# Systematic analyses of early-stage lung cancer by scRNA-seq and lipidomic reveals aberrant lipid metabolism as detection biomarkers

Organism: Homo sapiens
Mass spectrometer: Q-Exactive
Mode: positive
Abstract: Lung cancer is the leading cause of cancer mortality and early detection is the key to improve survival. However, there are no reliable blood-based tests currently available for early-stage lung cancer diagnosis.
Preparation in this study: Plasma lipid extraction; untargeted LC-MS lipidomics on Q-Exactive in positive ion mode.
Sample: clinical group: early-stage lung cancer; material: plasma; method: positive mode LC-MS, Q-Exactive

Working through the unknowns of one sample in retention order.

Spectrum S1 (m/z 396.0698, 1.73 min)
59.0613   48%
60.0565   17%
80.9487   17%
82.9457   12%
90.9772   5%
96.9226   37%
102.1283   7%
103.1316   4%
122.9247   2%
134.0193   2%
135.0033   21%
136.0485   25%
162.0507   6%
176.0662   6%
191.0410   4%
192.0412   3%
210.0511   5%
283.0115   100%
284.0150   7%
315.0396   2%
Low-mass fragments fit 102.1283 C6H16N+, 59.0613 C2H7N2+.

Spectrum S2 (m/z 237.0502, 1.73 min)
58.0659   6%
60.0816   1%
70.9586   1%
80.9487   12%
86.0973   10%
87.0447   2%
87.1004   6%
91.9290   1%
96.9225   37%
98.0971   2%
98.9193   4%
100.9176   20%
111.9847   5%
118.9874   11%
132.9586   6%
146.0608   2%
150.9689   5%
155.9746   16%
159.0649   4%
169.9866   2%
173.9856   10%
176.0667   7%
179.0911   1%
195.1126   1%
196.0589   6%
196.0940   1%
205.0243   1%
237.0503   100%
Low-mass fragments fit 58.0659 C3H8N+.

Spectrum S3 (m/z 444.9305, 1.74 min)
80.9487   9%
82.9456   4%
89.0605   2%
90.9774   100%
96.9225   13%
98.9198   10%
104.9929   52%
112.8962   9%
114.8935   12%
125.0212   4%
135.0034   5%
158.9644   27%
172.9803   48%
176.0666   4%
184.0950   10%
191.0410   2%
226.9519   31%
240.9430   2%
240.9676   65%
Likely inorganic or metal-containing ion.

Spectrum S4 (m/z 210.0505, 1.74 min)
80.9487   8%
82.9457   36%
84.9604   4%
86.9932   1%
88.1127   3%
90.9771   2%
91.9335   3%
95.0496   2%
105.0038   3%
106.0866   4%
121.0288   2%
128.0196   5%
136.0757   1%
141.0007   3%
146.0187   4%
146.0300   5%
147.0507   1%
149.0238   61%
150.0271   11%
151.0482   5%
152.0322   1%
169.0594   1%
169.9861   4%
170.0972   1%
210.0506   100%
Not annotated.

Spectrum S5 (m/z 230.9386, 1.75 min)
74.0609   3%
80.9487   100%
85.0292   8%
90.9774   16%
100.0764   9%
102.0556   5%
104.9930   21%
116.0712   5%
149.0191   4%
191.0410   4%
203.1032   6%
Unassigned.

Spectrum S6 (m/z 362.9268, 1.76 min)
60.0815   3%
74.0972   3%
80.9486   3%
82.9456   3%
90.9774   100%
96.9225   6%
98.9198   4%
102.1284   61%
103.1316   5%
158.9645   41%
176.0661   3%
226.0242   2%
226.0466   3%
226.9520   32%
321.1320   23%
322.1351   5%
Likely inorganic or metal-containing ion.

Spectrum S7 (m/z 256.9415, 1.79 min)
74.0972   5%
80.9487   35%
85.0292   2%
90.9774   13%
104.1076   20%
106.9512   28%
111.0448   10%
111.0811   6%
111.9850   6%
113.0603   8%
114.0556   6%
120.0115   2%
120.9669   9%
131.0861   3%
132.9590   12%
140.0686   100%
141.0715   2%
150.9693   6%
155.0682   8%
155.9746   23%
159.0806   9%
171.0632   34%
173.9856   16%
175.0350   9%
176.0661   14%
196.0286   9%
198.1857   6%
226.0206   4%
Unknown.

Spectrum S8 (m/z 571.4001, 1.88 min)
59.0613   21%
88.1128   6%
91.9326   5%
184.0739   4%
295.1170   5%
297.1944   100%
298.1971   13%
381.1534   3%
Low-mass fragments fit 88.1128 C5H14N+, 59.0613 C2H7N2+.

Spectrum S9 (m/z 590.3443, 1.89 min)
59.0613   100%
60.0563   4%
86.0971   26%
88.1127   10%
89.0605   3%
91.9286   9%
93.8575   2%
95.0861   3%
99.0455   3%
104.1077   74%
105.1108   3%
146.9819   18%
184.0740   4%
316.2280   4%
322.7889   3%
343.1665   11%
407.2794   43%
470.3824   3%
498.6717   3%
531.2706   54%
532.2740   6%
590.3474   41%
Losses from the precursor: C3H9N to 531.2706. Likely formula C27H54NO9P ([M+Na]+, ion C27H54NNaO9P+). Likely class: Glycerophospholipids. This ion alone may not settle the call.

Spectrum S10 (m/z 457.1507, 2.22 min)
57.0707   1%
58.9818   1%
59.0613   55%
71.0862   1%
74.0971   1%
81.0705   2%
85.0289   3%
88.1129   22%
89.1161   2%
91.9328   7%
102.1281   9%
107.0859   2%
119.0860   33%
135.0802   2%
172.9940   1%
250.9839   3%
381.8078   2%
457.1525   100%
Low-mass fragments fit 119.0860 C9H11+, 102.1281 C6H16N+, 88.1129 C5H14N+, 59.0613 C2H7N2+. Ranked ion formulas (unconfirmed): C25H21N4O5+ (score 0.09, explains 80%).

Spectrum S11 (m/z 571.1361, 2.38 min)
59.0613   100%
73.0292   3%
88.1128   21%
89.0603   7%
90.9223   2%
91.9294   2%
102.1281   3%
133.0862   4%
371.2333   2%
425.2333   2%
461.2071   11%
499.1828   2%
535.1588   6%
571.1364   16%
Low-mass fragments fit 89.0603 C4H9O2+, 88.1128 C5H14N+, 59.0613 C2H7N2+.

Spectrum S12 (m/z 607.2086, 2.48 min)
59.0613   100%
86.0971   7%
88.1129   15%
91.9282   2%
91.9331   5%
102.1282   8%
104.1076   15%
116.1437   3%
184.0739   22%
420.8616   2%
Low-mass fragments fit 104.1076 C5H14NO+, 102.1282 C6H16N+, 88.1129 C5H14N+, 86.0971 C5H12N+, 59.0613 C2H7N2+. Often a marker: 104.1076 (choline); isomers are possible.

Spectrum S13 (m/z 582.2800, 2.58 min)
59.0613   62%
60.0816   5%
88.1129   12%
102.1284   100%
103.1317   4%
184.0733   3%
Low-mass fragments fit 102.1284 C6H16N+, 88.1129 C5H14N+, 59.0613 C2H7N2+.

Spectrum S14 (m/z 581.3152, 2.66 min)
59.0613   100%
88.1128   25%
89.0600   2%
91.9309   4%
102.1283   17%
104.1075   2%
Low-mass fragments fit 102.1283 C6H16N+, 88.1128 C5H14N+, 59.0613 C2H7N2+.

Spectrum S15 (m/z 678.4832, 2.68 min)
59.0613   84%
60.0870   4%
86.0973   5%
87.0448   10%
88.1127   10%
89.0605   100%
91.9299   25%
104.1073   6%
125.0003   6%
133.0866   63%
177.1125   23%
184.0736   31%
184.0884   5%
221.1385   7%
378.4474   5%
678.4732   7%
Low-mass fragments fit 104.1073 C5H14NO+, 89.0605 C4H9O2+, 88.1127 C5H14N+, 87.0448 C4H7O2+, 86.0973 C5H12N+, 59.0613 C2H7N2+. Often a marker: 89.0605 (polyethylene glycol unit); isomers are possible.

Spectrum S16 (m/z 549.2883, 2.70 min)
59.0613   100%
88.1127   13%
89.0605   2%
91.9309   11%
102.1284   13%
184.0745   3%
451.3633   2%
Low-mass fragments fit 102.1284 C6H16N+, 88.1127 C5H14N+, 59.0613 C2H7N2+.

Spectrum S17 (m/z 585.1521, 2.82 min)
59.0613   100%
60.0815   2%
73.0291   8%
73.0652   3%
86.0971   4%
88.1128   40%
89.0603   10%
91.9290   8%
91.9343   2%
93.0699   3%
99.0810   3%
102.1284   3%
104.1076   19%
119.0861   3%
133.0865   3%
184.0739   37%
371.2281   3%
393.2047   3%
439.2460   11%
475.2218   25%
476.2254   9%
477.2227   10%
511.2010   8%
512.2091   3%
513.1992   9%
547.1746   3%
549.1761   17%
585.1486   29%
Losses from the precursor: HCl to 549.1761. Low-mass fragments fit 104.1076 C5H14NO+, 89.0603 C4H9O2+, 88.1128 C5H14N+, 73.0291 C3H5O2+, 59.0613 C2H7N2+. Often a marker: 104.1076 (choline); isomers are possible.

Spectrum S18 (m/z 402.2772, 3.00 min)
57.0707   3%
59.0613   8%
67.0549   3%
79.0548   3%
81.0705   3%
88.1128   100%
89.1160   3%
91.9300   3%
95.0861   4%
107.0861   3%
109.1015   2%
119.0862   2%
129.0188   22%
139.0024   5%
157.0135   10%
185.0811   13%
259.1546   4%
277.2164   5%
Low-mass fragments fit 88.1128 C5H14N+, 59.0613 C2H7N2+.

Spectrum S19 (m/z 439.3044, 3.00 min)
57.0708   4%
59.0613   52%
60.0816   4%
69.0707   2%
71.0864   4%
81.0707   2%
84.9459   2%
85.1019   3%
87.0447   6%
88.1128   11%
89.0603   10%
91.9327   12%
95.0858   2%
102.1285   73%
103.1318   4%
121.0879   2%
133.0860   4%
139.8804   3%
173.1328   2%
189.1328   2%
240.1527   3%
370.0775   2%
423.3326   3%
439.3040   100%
Low-mass fragments fit 102.1285 C6H16N+, 89.0603 C4H9O2+, 88.1128 C5H14N+, 87.0447 C4H7O2+, 71.0864 C5H11+, 59.0613 C2H7N2+.
